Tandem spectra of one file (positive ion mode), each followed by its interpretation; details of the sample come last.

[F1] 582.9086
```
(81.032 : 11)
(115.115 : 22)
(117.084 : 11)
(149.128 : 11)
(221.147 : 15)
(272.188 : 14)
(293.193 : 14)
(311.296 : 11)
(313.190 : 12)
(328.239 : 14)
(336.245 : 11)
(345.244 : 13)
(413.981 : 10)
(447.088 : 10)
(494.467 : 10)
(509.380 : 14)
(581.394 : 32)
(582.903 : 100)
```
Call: Small ions: 149.128 C6H17N2O2+. RT 8.5 min.

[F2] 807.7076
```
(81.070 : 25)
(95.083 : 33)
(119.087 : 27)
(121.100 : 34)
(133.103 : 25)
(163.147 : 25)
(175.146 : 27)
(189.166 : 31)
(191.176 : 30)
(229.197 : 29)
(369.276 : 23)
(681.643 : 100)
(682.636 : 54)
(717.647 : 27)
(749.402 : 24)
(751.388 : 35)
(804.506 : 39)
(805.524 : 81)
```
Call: Tentative composition C50H95O7+. Some main peaks are unassigned, so the spectrum may be mixed. RT 6.7 min.

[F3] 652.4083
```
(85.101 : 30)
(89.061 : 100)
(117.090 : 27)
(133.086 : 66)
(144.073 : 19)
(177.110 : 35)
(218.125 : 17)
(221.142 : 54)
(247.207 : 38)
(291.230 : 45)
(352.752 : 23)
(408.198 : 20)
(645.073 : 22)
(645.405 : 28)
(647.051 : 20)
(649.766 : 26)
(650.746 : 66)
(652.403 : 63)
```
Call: Small ions: 133.086 C6H13O3+, 85.101 C6H13+. RT 6.1 min.

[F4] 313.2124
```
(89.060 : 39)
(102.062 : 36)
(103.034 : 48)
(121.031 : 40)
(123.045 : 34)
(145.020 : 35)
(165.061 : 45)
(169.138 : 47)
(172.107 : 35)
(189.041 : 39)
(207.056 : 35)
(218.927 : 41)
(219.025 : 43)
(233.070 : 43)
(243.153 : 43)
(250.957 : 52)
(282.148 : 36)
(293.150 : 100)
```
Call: Small ions: 89.060 C4H9O2+. RT 3.0 min.

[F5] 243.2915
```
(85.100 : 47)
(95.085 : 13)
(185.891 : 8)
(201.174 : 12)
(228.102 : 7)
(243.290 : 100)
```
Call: No confident match or formula. RT 8.8 min.

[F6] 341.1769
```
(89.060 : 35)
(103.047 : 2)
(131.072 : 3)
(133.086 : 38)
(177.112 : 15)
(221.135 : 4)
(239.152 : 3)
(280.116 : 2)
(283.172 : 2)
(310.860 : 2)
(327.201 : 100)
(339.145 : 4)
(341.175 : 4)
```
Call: Small ions: 133.086 C6H13O3+, 89.060 C4H9O2+. RT 2.3 min.

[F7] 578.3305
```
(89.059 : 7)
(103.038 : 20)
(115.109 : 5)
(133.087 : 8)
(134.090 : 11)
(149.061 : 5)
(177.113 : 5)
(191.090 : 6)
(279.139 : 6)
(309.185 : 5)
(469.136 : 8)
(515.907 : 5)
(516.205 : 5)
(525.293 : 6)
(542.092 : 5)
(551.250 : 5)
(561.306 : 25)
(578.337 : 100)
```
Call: Losses from the precursor: NH3 to 561.306. Small ions: 103.038 C4H7O3+, 89.059 C4H9O2+. RT 2.9 min.

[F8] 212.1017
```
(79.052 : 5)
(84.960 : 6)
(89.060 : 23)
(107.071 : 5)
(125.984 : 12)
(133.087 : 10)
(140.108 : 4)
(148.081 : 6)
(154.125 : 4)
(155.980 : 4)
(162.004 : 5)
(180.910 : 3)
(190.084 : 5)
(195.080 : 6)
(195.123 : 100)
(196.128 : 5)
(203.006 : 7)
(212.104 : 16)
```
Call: Small ions: 107.071 C4H11O3+, 89.060 C4H9O2+. RT 0.8 min.

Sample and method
Source: Homo sapiens
MS platform: maXis impact HD
Study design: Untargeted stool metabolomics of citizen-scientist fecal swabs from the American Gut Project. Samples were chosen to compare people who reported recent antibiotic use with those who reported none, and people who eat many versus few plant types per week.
Extract: 90% ethanol-water
Material: stool (fecal swab)
Method: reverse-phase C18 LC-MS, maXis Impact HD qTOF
Data set: American Gut Phase 1 - Metabolomics
